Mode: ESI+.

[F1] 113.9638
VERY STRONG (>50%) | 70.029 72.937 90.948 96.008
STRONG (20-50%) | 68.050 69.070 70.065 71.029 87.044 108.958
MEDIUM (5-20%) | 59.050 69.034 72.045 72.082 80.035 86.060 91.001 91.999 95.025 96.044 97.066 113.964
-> Probably not a sample metabolite as such: iron adduct ion, FeC2H4NO+. It comes off at 4.6 min.

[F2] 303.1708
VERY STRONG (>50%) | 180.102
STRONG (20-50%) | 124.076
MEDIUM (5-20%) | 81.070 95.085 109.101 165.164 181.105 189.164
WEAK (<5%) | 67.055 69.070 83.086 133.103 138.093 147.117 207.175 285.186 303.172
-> Tentative composition C17H23N2O3+. It comes off at 4.5 min.
Assigned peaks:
- m/z 69.070 C5H9+
- m/z 81.070 C6H9+
- m/z 95.085 C7H11+
- m/z 109.101 C8H13+ loss of C9H10N2O3
- m/z 124.076 C7H10NO+ loss of C10H13NO2
- m/z 180.102 C10H14NO2+ loss of C7H9NO
- m/z 189.164 C14H21+ loss of C3H2N2O3
- m/z 303.172 precursor

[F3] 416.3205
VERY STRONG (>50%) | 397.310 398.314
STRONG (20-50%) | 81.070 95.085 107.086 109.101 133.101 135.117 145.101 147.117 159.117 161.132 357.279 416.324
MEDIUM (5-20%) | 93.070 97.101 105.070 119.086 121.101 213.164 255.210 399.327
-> Likely formula C27H46O5 ([M+H-2H2O]+, ion C27H43O3+). Class: Steroids and steroid derivatives. What was isolated is the M+1 isotope of that ion. It comes off at 4.5 min.

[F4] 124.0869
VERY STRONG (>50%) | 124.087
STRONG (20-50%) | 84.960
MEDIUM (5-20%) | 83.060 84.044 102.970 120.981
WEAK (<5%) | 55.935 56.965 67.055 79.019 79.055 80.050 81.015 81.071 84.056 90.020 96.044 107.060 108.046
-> Tentative composition C6H10N3+. The call may need more than this one scan. It comes off at 4.7 min.

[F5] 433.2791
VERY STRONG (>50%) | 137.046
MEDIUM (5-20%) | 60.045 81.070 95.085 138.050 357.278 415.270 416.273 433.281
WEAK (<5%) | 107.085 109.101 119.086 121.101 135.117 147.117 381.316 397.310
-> Likely formula C23H36N4O4 ([M+H]+, ion C23H37N4O4+). It comes off at 4.7 min.
Assigned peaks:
- m/z 60.045 C2H6NO+
- m/z 81.070 C6H9+
- m/z 95.085 C7H11+
- m/z 107.085 C8H11+
- m/z 109.101 C8H13+
- m/z 137.046 C5H5N4O+
- m/z 415.270 C23H35N4O3+ loss of H2O
- m/z 433.281 precursor

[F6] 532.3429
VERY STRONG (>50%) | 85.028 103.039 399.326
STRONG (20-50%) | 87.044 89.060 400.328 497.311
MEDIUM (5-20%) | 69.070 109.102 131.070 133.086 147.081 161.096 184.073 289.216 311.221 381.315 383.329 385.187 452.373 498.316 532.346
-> Tentative composition C29H51NNaO4S+. Another ion of the same compound would help confirm this. It comes off at 4.6 min.
Assigned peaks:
- m/z 69.070 C5H9+
- m/z 85.028 C4H5O2+
- m/z 87.044 C4H7O2+
- m/z 103.039 C4H7O3+
- m/z 109.102 C8H13+
- m/z 131.070 C6H11O3+
- m/z 147.081 C10H11O+
- m/z 161.096 C11H13O+
- m/z 184.073 C10H11NNaO+
- m/z 289.216 C19H29O2+
- m/z 532.346 precursor

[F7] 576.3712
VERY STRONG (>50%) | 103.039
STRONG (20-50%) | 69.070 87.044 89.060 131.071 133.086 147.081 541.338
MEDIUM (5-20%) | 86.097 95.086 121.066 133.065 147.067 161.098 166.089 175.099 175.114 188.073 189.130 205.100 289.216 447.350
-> Likely formula C29H50O10 ([M+NH4]+, ion C29H54NO10+). It comes off at 4.6 min.
Assigned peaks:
- m/z 69.070 C5H9+
- m/z 87.044 C4H7O2+
- m/z 89.060 C4H9O2+
- m/z 95.086 C7H11+
- m/z 103.039 C4H7O3+
- m/z 131.071 C6H11O3+
- m/z 133.065 C9H9O+
- m/z 133.086 C6H13O3+
- m/z 147.081 C10H11O+
- m/z 175.099 C11H13NO+•
- m/z 205.100 C16H13+
- m/z 289.216 C19H29O2+
- m/z 447.350 C28H47O4+ loss of CH7NO6
- m/z 541.338 C29H49O9+ loss of H2O + NH3

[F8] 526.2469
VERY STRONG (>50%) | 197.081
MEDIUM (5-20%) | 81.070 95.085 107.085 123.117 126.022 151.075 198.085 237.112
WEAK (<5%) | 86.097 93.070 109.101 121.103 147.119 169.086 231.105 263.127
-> Small ions: 123.117 C9H15+, 107.085 C8H11+, 95.085 C7H11+, 81.070 C6H9+. No confident formula. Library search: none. It comes off at 4.7 min.

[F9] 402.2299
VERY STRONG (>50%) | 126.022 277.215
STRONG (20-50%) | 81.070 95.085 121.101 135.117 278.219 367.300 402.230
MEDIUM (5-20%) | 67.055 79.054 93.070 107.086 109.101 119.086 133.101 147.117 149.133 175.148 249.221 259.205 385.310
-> A weak lead: FA 18:3;O amide of taurine, C20H35NO5S, [M+H]+. It comes off at 4.7 min.
Assigned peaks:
- m/z 67.055 C5H7+
- m/z 79.054 C6H7+
- m/z 81.070 C6H9+
- m/z 93.070 C7H9+
- m/z 95.085 C7H11+
- m/z 107.086 C8H11+
- m/z 109.101 C8H13+
- m/z 119.086 C9H11+
- m/z 121.101 C9H13+
- m/z 126.022 C2H8NO3S+
- m/z 133.101 C10H13+
- m/z 135.117 C10H15+
- m/z 147.117 C11H15+
- m/z 149.133 C11H17+
- m/z 175.148 C13H19+
- m/z 249.221 C17H29O+ loss of C3H7NO4S
- m/z 259.205 C18H27O+ loss of C2H9NO4S
- m/z 277.215 C18H29O2+ loss of C2H7NO3S
- m/z 402.230 precursor

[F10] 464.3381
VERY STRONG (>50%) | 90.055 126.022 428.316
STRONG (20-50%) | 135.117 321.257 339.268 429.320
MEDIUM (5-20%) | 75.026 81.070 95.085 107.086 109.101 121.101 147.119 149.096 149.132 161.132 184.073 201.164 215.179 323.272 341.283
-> [M+H]+ of C27H45NO5; probably Ala-DCA, CC(NC(=O)CCC(C)C1CCC2C3CCC4CC(O)CCC4(C)C3CC(O)C12C)C(=O)O or a near isomer. Class: Steroids and steroid derivatives. It comes off at 4.7 min.
Assigned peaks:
- m/z 81.070 C6H9+
- m/z 90.055 C3H8NO2+
- m/z 95.085 C7H11+
- m/z 107.086 C8H11+
- m/z 109.101 C8H13+
- m/z 121.101 C9H13+
- m/z 135.117 C10H15+
- m/z 149.096 C10H13O+
- m/z 149.132 C11H17+
- m/z 161.132 C12H17+
- m/z 184.073 C9H12O4+•
- m/z 201.164 C15H21+
- m/z 215.179 C16H23+
- m/z 321.257 C24H33+ loss of C3H13NO5
- m/z 323.272 C24H35+ loss of C3H11NO5
- m/z 339.268 C24H35O+ loss of C3H11NO4
- m/z 341.283 C24H37O+ loss of C3H9NO4
- m/z 428.316 C27H42NO3+ loss of 2 H2O

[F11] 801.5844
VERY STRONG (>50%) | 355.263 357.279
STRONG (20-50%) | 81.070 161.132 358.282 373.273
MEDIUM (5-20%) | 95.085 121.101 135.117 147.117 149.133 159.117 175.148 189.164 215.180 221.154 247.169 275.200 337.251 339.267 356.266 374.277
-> Small ions: 161.132 C12H17+, 159.117 C12H15+, 149.133 C11H17+, 147.117 C11H15+, 135.117 C10H15+, 121.101 C9H13+, 95.085 C7H11+, 81.070 C6H9+. No confident formula. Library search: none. It comes off at 4.6 min.

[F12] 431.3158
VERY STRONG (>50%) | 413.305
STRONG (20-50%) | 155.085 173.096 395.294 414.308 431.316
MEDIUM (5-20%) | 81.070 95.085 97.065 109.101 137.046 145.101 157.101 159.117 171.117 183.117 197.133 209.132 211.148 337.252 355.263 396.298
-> The ion is C27H43O4+. A better scan would help confirm this. It comes off at 4.6 min.
Assigned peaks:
- m/z 81.070 C6H9+
- m/z 95.085 C7H11+
- m/z 97.065 C6H9O+
- m/z 109.101 C8H13+
- m/z 145.101 C11H13+
- m/z 155.085 C12H11+
- m/z 157.101 C12H13+
- m/z 159.117 C12H15+
- m/z 171.117 C13H15+
- m/z 173.096 C12H13O+
- m/z 183.117 C14H15+
- m/z 197.133 C15H17+
- m/z 209.132 C16H17+
- m/z 211.148 C16H19+
- m/z 337.252 C24H33O+ loss of C3H10O3
- m/z 355.263 C24H35O2+ loss of C3H8O2
- m/z 395.294 C27H39O2+ loss of 2 H2O
- m/z 413.305 C27H41O3+ loss of H2O
- m/z 431.316 precursor

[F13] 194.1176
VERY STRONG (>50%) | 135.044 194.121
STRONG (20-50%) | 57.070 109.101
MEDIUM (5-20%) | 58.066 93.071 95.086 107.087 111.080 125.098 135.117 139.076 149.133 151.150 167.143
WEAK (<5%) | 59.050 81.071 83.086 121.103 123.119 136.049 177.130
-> Losses from the precursor: C3H9N to 135.044. Small ions: 135.117 C10H15+, 109.101 C8H13+, 107.087 C8H11+, 95.086 C7H11+, 93.071 C7H9+, 83.086 C6H11+, 81.071 C6H9+, 59.050 C3H7O+, 58.066 C3H8N+, 57.070 C4H9+. Tentative formulas, best first: C11H16NO2+ (68% of fragment height). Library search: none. It comes off at 4.7 min.

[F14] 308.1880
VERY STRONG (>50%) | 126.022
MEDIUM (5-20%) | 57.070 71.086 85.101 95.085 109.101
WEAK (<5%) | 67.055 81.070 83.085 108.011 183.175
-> Likely formula C14H29NO4S ([M+H]+, ion C14H30NO4S+). Class: Fatty Acyls. It comes off at 4.5 min.
Assigned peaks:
- m/z 57.070 C4H9+
- m/z 71.086 C5H11+
- m/z 81.070 C6H9+
- m/z 85.101 C6H13+
- m/z 95.085 C7H11+
- m/z 109.101 C8H13+ loss of C6H17NO4S
- m/z 126.022 C2H8NO3S+ loss of C12H22O
Chance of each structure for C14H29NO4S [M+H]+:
- Tau-C12:0, CCCCCCCCCCCC(=O)NCCS(=O)(=O)O (20%)
- something else (80%)

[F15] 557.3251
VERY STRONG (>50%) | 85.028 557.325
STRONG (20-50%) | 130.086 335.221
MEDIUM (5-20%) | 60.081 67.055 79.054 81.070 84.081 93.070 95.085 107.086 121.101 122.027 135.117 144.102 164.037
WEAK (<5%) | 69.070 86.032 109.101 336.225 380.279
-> Small ions: 135.117 C10H15+, 121.101 C9H13+, 107.086 C8H11+, 95.085 C7H11+, 93.070 C7H9+, 85.028 C4H5O2+, 84.081 C5H10N+, 81.070 C6H9+, 79.054 C6H7+, 67.055 C5H7+, 60.081 C3H10N+. No confident formula. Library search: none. It comes off at 4.6 min.

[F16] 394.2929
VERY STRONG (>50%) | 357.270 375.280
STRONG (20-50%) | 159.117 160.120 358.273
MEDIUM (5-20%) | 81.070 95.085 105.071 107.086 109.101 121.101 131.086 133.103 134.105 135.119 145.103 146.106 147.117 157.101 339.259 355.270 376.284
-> Tentative composition C23H40NO4+. A better scan would help confirm this. It comes off at 4.7 min.

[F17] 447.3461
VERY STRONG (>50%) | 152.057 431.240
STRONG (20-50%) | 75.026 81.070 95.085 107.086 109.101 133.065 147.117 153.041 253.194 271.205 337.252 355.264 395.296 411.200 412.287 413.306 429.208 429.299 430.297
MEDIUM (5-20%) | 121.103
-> Tentative composition C28H47O4+. A better scan would help confirm this. Some main peaks are unassigned, so the spectrum may be mixed. It comes off at 4.5 min.

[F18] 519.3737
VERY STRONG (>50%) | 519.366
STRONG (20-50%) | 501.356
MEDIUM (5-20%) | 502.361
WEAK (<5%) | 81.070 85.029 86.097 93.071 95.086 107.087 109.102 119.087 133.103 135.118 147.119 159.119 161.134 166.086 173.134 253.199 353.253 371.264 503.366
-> Small ions: 135.118 C10H15+, 119.087 C9H11+, 109.102 C8H13+, 107.087 C8H11+, 95.086 C7H11+, 93.071 C7H9+, 86.097 C5H12N+, 85.029 C4H5O2+, 81.070 C6H9+. No confident formula. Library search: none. It comes off at 4.7 min.

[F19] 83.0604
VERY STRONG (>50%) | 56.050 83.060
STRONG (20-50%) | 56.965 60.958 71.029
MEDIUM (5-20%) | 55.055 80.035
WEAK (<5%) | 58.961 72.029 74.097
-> The ion is C4H7N2+. A better scan would help confirm this. It comes off at 4.6 min.

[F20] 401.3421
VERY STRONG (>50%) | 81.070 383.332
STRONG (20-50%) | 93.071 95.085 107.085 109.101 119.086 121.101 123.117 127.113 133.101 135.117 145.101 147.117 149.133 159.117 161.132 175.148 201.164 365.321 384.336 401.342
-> The ion is C27H45O2+. A better scan would help confirm this. It comes off at 4.6 min.
Assigned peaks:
- m/z 81.070 C6H9+
- m/z 93.071 C7H9+
- m/z 95.085 C7H11+
- m/z 107.085 C8H11+
- m/z 109.101 C8H13+
- m/z 119.086 C9H11+
- m/z 121.101 C9H13+
- m/z 123.117 C9H15+
- m/z 133.101 C10H13+
- m/z 135.117 C10H15+
- m/z 145.101 C11H13+
- m/z 147.117 C11H15+
- m/z 149.133 C11H17+
- m/z 159.117 C12H15+
- m/z 161.132 C12H17+
- m/z 175.148 C13H19+
- m/z 201.164 C15H21+
- m/z 365.321 C27H41+ loss of 2 H2O
- m/z 383.332 C27H43O+ loss of H2O
- m/z 401.342 precursor

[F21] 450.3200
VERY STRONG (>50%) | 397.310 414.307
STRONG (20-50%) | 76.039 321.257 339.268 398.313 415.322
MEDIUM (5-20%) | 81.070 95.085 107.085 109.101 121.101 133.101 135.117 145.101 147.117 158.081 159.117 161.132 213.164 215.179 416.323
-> The ion is C26H44NO5+. Class: Steroids and steroid derivatives. A better scan would help confirm this. It comes off at 4.6 min.
Assigned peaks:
- m/z 76.039 C2H6NO2+
- m/z 81.070 C6H9+
- m/z 95.085 C7H11+
- m/z 107.085 C8H11+
- m/z 109.101 C8H13+
- m/z 121.101 C9H13+
- m/z 133.101 C10H13+
- m/z 135.117 C10H15+
- m/z 145.101 C11H13+
- m/z 147.117 C11H15+
- m/z 158.081 C7H12NO3+
- m/z 159.117 C12H15+
- m/z 161.132 C12H17+
- m/z 213.164 C16H21+
- m/z 215.179 C16H23+
- m/z 321.257 C24H33+ loss of C2H11NO5
- m/z 339.268 C24H35O+ loss of C2H9NO4

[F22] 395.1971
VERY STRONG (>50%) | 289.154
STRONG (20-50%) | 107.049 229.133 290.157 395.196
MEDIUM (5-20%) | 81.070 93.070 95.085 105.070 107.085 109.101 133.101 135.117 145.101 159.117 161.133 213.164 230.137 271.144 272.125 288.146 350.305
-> Likely formula C23H26N2O4 ([M+H]+, ion C23H27N2O4+). It comes off at 4.5 min.
Assigned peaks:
- m/z 81.070 C6H9+
- m/z 93.070 C7H9+
- m/z 95.085 C7H11+
- m/z 105.070 C8H9+
- m/z 107.049 C7H7O+
- m/z 107.085 C8H11+
- m/z 109.101 C8H13+
- m/z 133.101 C10H13+
- m/z 135.117 C10H15+
- m/z 145.101 C11H13+
- m/z 159.117 C12H15+
- m/z 161.133 C12H17+
- m/z 213.164 C16H21+ loss of C7H6N2O4
- m/z 229.133 C14H17N2O+ loss of C9H10O3
- m/z 271.144 C16H19N2O2+ loss of C7H8O2
- m/z 288.146 C16H20N2O3+•
- m/z 289.154 C16H21N2O3+ loss of C7H6O
- m/z 395.196 precursor

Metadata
Organism or sample type: Mus musculus
MS platform: Q-Exactive
Study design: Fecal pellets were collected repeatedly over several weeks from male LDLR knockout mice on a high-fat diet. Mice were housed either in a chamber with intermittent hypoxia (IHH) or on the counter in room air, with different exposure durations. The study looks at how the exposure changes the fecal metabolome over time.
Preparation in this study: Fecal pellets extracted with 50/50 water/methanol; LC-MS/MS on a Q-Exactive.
Sample: setting: On counter; treatment: room air control; genotype: LDLR knockout; material: feces; latitude and longitude as deposited: 32.84 N, 117.26 W; extract: 50/50 water/methanol; dose: 6 weeks; time: collection 11; medium: high-fat diet; cage: 8
Project: Mouse Fecal Metabolites
